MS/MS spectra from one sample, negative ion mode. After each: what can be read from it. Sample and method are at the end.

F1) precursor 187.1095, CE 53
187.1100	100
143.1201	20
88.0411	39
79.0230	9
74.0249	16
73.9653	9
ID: Losses from the precursor: CO2 to 143.1201. Low-mass fragments fit 74.0249 C2H4NO2-. Often a marker: 74.0249 (glycinate); isomers are possible. No formula scored well. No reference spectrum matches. Eluted at 9.8 min.

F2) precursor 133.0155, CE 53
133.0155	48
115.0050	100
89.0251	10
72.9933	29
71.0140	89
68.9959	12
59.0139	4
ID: Tentative composition C5HN4O-. This scan alone may not settle the call. Eluted at 9.9 min.

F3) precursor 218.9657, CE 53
182.9889	5	C3HF6O2-
154.9490	12
112.9873	25
91.9920	5
68.9958	100	CF3-
61.0369	3
ID: C3H2ClF6O2-; most likely C3H2F6O2 as [M+Cl]-. No structure assigned. Confidence 0.84. Eluted at 9.8 min.
Structure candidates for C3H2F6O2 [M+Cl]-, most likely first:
  1,1,1,3,3,3-hexafluoropropane-2,2-diol, OC(O)(C(F)(F)F)C(F)(F)F: 57%
  other: 43%

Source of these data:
Source: Mus musculus
Instrument: Thermo Q Exactive Orbitrap
Time: 4 h after injection
Treatment: vehicle (saline)
Material: duodenum intestinal content
Sample: sample source: Intestinal content; chromatography: HILIC; Merck SeQuant ZIC-HILIC (150 x 2.1 mm, 5 µm); treatment group: Vehicle
Data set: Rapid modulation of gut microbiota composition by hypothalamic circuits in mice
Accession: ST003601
